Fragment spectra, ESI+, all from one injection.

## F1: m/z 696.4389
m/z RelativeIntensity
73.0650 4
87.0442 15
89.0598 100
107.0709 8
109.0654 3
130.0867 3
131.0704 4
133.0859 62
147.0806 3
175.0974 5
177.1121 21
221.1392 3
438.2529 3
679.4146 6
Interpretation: Likely HO-PEG15-OH, OCCOCCOCCOCCOCCOCCOCCOCCOCCOCCOCCOCCOCCOCCOCCO (C30H62O16, [M+NH4]+). Likely class: Organooxygen compounds. Estimated probability 0.88. Retention time: 261 s.
Assigned peaks: 177.1121 C8H17O4+ from *CCOCCOCCOCCO; 175.0974 C8H15O4+; 133.0859 C6H13O3+ from *CCOCCOCCO; 107.0709 C4H11O3+ from *OCCOCCO; 89.0598 C4H9O2+ from *CCOCCO; 87.0442 C4H7O2+; 73.0650 C4H9O+
Chance of each structure for C30H62O16 [M+NH4]+: HO-PEG15-OH, OCCOCCOCCOCCOCCOCCOCCOCCOCCOCCOCCOCCOCCOCCOCCO: 0.88; none of these: 0.12

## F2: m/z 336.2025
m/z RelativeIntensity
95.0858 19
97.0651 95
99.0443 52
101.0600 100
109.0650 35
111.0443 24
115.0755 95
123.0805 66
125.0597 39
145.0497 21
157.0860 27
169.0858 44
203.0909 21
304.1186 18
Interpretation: Ion C15H30NO7+, likely [M+NH4]+ of C15H26O7; structure open. Estimated probability 0.89. Retention time: 262 s.
Assigned peaks: 203.0909 C9H15O5+ loss of C6H15NO2; 169.0858 C9H13O3+ loss of C6H17NO4; 157.0860 C8H13O3+ loss of C7H17NO4; 145.0497 C6H9O4+ loss of C9H21NO3; 125.0597 C7H9O2+; 115.0755 C6H11O2+; 111.0443 C6H7O2+; 109.0650 C7H9O+; 101.0600 C5H9O2+; 99.0443 C5H7O2+; 97.0651 C6H9O+; 95.0858 C7H11+

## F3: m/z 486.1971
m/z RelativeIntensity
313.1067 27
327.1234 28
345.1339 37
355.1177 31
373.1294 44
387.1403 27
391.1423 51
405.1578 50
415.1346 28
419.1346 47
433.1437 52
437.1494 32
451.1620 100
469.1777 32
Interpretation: Ion C22H32NO11+, likely [M+NH4]+ of C22H28O11; structure open. Retention time: 263 s.

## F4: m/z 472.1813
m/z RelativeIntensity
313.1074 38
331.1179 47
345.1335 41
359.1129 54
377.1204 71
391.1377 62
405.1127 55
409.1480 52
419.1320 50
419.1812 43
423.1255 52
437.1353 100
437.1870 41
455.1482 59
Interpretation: Ion formula C21H30NO11+; adduct and structure open. Retention time: 268 s.

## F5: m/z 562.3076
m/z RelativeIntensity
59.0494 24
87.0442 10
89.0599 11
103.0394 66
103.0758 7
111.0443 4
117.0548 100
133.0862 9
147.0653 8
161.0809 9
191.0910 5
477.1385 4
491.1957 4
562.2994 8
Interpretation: [M+NH4]+ of C23H44O14; best candidate, uncertain: COC(=O)COCCOCCOCCOCCOCCOCCOCCOCCOCCOCC(=O)O. Likely class: Carboxylic acids and derivatives. Estimated probability 0.60. Retention time: 272 s.
Assigned peaks: 191.0910 C8H15O5+; 161.0809 C7H13O4+; 147.0653 C6H11O4+; 133.0862 C6H13O3+; 117.0548 C5H9O3+; 111.0443 C6H7O2+; 103.0758 C5H11O2+; 103.0394 C4H7O3+; 89.0599 C4H9O2+; 87.0442 C4H7O2+; 59.0494 C3H7O+
Chance of each structure for C23H44O14 [M+NH4]+: COC(=O)COCCOCCOCCOCCOCCOCCOCCOCCOCCOCC(=O)O: 0.60; none of these: 0.40

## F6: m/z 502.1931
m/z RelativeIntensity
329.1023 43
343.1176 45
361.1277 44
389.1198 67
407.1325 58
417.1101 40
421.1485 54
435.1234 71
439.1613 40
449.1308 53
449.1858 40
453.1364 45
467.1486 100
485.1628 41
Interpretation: Ion C22H32NO12+, likely [M+NH4]+ of C22H28O12; structure open. Retention time: 272 s.

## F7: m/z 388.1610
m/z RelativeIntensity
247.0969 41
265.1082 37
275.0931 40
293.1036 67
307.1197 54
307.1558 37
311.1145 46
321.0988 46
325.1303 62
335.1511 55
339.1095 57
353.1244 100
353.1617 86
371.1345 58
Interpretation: Ion formula probably C17H26NO9+. Another ion of the same compound would help confirm this. Retention time: 280 s.

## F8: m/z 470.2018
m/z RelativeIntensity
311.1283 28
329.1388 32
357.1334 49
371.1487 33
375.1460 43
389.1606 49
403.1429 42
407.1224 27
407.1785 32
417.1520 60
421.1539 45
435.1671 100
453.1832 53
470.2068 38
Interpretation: Ion formula C22H32NO10+; adduct and structure open. Retention time: 284 s.

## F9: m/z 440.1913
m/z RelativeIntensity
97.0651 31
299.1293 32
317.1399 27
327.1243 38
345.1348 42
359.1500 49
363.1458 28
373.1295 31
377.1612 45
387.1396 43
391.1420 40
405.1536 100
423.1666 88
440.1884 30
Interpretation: Ion C21H30NO9+, likely [M+NH4]+ of C21H26O9; structure open. Retention time: 286 s.

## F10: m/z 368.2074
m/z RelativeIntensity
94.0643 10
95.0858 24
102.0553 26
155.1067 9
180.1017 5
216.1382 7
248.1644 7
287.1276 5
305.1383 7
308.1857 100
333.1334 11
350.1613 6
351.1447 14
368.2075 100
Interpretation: Ion C19H30NO6+, likely [M+H]+ of C19H29NO6; structure open. Estimated probability 0.79. Retention time: 289 s.
Assigned peaks: 368.2075 C19H30NO6+ precursor; 308.1857 C17H26NO4+ loss of C2H4O2; 305.1383 C17H21O5+ loss of C2H9NO; 287.1276 C17H19O4+ loss of C2H11NO2; 248.1644 C15H22NO2+ loss of C4H8O4; 216.1382 C14H18NO+ loss of C5H12O5; 180.1017 C10H14NO2+ loss of C9H16O4; 155.1067 C9H15O2+; 102.0553 C4H8NO2+; 95.0858 C7H11+; 94.0643 C6H8N+

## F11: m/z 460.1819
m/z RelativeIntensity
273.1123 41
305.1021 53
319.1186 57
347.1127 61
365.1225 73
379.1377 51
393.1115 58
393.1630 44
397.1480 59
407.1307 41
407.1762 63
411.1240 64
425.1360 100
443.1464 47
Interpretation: Ion formula C20H30NO11+; adduct and structure open. Retention time: 290 s.

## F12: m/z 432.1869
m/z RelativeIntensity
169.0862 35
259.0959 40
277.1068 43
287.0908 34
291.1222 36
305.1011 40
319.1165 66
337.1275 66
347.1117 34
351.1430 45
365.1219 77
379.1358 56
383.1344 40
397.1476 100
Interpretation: Ion C19H30NO10+, likely [M+NH4]+ of C19H26O10; structure open. Estimated probability 0.91. Retention time: 291 s.
Assigned peaks: 383.1344 C18H23O9+ loss of CH7NO; 351.1430 C18H23O7+ loss of CH7NO3; 347.1117 C18H19O7+ loss of CH11NO3; 337.1275 C17H21O7+ loss of C2H9NO3; 305.1011 C16H17O6+ loss of C3H13NO4; 291.1222 C16H19O5+ loss of C3H11NO5; 287.0908 C16H15O5+ loss of C3H15NO5; 169.0862 C9H13O3+

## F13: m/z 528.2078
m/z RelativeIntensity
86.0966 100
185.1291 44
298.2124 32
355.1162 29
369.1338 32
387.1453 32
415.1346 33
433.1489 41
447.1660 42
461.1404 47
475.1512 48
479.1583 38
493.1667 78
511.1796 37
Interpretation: Ion formula C24H34NO12+; adduct and structure open. This scan alone may not settle the call. Retention time: 292 s.

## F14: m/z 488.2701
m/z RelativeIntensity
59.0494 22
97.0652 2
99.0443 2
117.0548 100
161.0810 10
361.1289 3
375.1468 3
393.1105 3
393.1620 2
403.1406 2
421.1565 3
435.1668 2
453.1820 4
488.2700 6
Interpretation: Ion C20H42NO12+, likely [M+NH4]+ of C20H38O12; structure open. Likely class: Carboxylic acids and derivatives. Estimated probability 0.89. Retention time: 294 s.
Assigned peaks: 488.2700 C20H42NO12+ precursor; 161.0810 C7H13O4+; 117.0548 C5H9O3+; 59.0494 C3H7O+
Chance of each structure for C20H38O12 [M+NH4]+: COC(=O)COCCOCCOCCOCCOCCOCCOCCOCC(=O)OC: 0.46; O=C(O)CCOCCOCCOCCOCCOCCOCCOCCOCCC(=O)O: 0.08; none of these: 0.46

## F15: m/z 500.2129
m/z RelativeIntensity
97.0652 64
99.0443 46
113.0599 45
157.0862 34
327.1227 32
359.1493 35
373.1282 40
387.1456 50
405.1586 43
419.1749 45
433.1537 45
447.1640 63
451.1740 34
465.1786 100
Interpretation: Ion C23H34NO11+, likely [M+NH4]+ of C23H30O11; structure open. Estimated probability 0.97. Retention time: 295 s.
Assigned peaks: 447.1640 C23H27O9+ loss of 2 H2O + NH3; 373.1282 C20H21O7+ loss of C3H13NO4; 359.1493 C20H23O6+ loss of C3H11NO5; 157.0862 C8H13O3+; 113.0599 C6H9O2+; 99.0443 C5H7O2+; 97.0652 C6H9O+

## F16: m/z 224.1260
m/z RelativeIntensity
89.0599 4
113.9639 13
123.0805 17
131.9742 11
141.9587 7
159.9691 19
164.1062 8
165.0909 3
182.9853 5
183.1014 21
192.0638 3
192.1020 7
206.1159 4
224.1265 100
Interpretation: Reads as inorganic or metal-containing ion. This scan alone may not settle the call. Estimated probability 0.78. Retention time: 299 s.

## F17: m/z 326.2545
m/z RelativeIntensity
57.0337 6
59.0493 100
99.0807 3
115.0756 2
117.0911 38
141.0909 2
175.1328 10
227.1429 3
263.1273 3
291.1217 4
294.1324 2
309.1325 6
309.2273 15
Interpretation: [M+NH4]+ of C15H32O6; best candidate, uncertain: PPG (5), CC(O)COC(C)COC(C)COC(C)COC(C)CO. Likely class: Organooxygen compounds. Estimated probability 0.52. Retention time: 300 s.
Assigned peaks: 309.2273 C15H33O6+ loss of NH3; 175.1328 C9H19O3+ loss of C6H17NO3; 117.0911 C6H13O2+; 59.0493 C3H7O+; 57.0337 C3H5O+
Chance of each structure for C15H32O6 [M+NH4]+: PPG (5), CC(O)COC(C)COC(C)COC(C)COC(C)CO: 0.52; OCCCOCCCOCCCOCCCOCCCO: 0.09; CC(O)COCC(C)OC(C)COCC(C)OC(C)CO: 0.03; none of these: 0.36

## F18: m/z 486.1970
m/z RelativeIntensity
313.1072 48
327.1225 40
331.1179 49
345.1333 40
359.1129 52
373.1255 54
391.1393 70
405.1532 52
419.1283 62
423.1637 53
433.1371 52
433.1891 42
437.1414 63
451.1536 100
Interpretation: Ion C22H32NO11+, likely [M+NH4]+ of C22H28O11; structure open. Retention time: 302 s.

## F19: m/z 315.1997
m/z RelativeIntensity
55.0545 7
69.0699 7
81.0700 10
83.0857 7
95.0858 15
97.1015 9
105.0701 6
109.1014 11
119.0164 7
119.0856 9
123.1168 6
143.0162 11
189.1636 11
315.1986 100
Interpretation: Ranked ion formulas (unconfirmed): C17H31O3S+ (score 0.55, explains 100%). Assuming C17H31O3S+: assigned ions: 189.1636 C14H21+, 143.0162 C6H7O2S+, 123.1168 C9H15+, 119.0856 C9H11+, 119.0164 C4H7O2S+, 109.1014 C8H13+, 105.0701 C8H9+, 97.1015 C7H13+, 95.0858 C7H11+, 83.0857 C6H11+, 81.0700 C6H9+, 69.0699 C5H9+, 55.0545 C4H7+. Retention time: 303 s.

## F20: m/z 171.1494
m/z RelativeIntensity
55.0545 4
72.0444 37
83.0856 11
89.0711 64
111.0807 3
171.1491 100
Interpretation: Ion C9H19N2O+, likely [M+H]+ of C9H18N2O; structure open. Estimated probability 0.90. Retention time: 305 s.
Assigned peaks: 171.1491 C9H19N2O+ precursor; 89.0711 C3H9N2O+ loss of C6H10; 83.0856 C6H11+ loss of C3H8N2O; 72.0444 C3H6NO+ loss of C6H13N; 55.0545 C4H7+ loss of C5H12N2O
Chance of each structure for C9H18N2O [M+H]+: 3-Cyclohexyl-1,1-dimethylurea, CN(C)C(=O)NC1CCCCC1: 0.28; none of these: 0.72

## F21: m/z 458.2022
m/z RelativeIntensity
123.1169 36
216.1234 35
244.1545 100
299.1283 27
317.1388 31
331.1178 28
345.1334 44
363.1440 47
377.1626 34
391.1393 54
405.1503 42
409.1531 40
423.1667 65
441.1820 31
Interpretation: Ion formula probably C21H32NO10+. Estimated probability 0.75. Retention time: 310 s.
Assigned peaks: 391.1393 C20H23O8+ loss of CH9NO2; 363.1440 C19H23O7+ loss of C2H9NO3; 345.1334 C19H21O6+ loss of C2H11NO4; 331.1178 C18H19O6+ loss of C3H13NO4; 317.1388 C18H21O5+ loss of C3H11NO5; 299.1283 C18H19O4+ loss of C3H13NO6; 244.1545 C12H22NO4+; 216.1234 C10H18NO4+; 123.1169 C9H15+

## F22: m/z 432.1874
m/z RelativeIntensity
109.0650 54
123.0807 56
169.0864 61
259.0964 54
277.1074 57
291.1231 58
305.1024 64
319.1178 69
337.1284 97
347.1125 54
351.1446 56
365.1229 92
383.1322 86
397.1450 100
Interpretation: Ion C19H30NO10+, likely [M+NH4]+ of C19H26O10; structure open. Estimated probability 0.90. Retention time: 315 s.
Assigned peaks: 365.1229 C18H21O8+ loss of CH9NO2; 351.1446 C18H23O7+ loss of CH7NO3; 347.1125 C18H19O7+ loss of CH11NO3; 337.1284 C17H21O7+ loss of C2H9NO3; 319.1178 C17H19O6+ loss of C2H11NO4; 305.1024 C16H17O6+ loss of C3H13NO4; 291.1231 C16H19O5+ loss of C3H11NO5; 169.0864 C9H13O3+; 109.0650 C7H9O+

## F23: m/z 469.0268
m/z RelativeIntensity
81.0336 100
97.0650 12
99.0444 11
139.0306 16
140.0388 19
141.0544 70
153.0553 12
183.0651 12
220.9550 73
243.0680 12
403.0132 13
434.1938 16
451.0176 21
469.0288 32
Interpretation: Fragments with one fitting formula: 141.0544 C7H9O3+, 99.0444 C5H7O2+, 97.0650 C6H9O+, 81.0336 C5H5O+. Retention time: 323 s.

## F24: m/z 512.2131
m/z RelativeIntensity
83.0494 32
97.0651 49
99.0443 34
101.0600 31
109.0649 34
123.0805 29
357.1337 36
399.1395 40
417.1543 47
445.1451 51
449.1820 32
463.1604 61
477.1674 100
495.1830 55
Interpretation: Ion formula probably C24H34NO11+. Estimated probability 0.76. Retention time: 329 s.
Assigned peaks: 463.1604 C23H27O10+ loss of CH7NO; 449.1820 C23H29O9+ loss of CH5NO2; 417.1543 C22H25O8+ loss of C2H9NO3; 109.0649 C7H9O+; 101.0600 C5H9O2+; 99.0443 C5H7O2+; 97.0651 C6H9O+; 83.0494 C5H7O+

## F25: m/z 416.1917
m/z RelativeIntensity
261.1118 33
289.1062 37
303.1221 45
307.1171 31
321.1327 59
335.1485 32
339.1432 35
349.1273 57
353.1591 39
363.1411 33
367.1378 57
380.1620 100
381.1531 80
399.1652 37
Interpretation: Ion C19H30NO9+, likely [M+NH4]+ of C19H26O9; structure open. Estimated probability 0.93. Retention time: 333 s.
Assigned peaks: 399.1652 C19H27O9+ loss of NH3; 367.1378 C18H23O8+ loss of CH7NO; 353.1591 C18H25O7+ loss of CH5NO2; 349.1273 C18H21O7+ loss of CH9NO2; 339.1432 C17H23O7+ loss of C2H7NO2; 335.1485 C18H23O6+ loss of CH7NO3; 321.1327 C17H21O6+ loss of C2H9NO3; 307.1171 C16H19O6+ loss of C3H11NO3; 303.1221 C17H19O5+ loss of C2H11NO4; 289.1062 C16H17O5+ loss of C3H13NO4

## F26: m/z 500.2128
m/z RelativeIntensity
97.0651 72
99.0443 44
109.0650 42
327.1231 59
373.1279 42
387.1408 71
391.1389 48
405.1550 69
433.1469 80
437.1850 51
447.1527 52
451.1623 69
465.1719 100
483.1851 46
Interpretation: Ion C23H34NO11+, likely [M+NH4]+ of C23H30O11; structure open. Estimated probability 0.94. Retention time: 334 s.
Assigned peaks: 483.1851 C23H31O11+ loss of NH3; 405.1550 C21H25O8+ loss of C2H9NO3; 391.1389 C20H23O8+ loss of C3H11NO3; 373.1279 C20H21O7+ loss of C3H13NO4; 109.0650 C7H9O+; 99.0443 C5H7O2+; 97.0651 C6H9O+

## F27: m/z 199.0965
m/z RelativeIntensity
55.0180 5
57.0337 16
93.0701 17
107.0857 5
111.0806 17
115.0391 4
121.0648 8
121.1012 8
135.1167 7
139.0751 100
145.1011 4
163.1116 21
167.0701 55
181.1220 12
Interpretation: Ion C10H15O4+, likely [M+H]+ of C10H14O4; structure open. Estimated probability 0.89. Retention time: 335 s.
Assigned peaks: 167.0701 C9H11O3+ loss of CH4O; 139.0751 C8H11O2+ loss of C2H4O2; 121.0648 C8H9O+ loss of C2H6O3; 111.0806 C7H11O+ loss of C3H4O3; 107.0857 C8H11+ loss of C2H4O4; 93.0701 C7H9+ loss of C3H6O4; 57.0337 C3H5O+ loss of C7H10O3; 55.0180 C3H3O+ loss of C7H12O3

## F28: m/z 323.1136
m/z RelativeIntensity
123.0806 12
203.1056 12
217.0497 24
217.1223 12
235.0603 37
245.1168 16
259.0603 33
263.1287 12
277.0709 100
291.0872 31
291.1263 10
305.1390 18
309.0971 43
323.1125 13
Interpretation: Ion C16H19O7+, likely [M+H]+ of C16H18O7; structure open. Estimated probability 0.85. Retention time: 339 s.
Assigned peaks: 323.1125 C16H19O7+ precursor; 309.0971 C15H17O7+ loss of CH2; 291.0872 C15H15O6+ loss of CH4O; 277.0709 C14H13O6+ loss of C2H6O; 259.0603 C14H11O5+ loss of C2H8O2; 245.1168 C15H17O3+ loss of CH2O4; 235.0603 C12H11O5+ loss of C4H8O2; 217.1223 C14H17O2+ loss of C2H2O5; 217.0497 C12H9O4+ loss of C4H10O3

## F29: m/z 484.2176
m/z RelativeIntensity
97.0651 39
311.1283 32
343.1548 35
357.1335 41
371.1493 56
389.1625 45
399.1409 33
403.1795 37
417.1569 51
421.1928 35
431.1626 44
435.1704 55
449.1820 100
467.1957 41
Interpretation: Ion C23H34NO10+, likely [M+NH4]+ of C23H30O10; structure open. Retention time: 340 s.

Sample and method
Listed for the study as a whole: environmental samples, Synechococcus
Instrument: Q Exactive
Material: marine DOM extract with 15 ug/mL algae extract added
Method: positive mode, Q Exactive, MS2 DDA
Project: DOM LCMS Interlab Ring Trial - Lab 2
MassIVE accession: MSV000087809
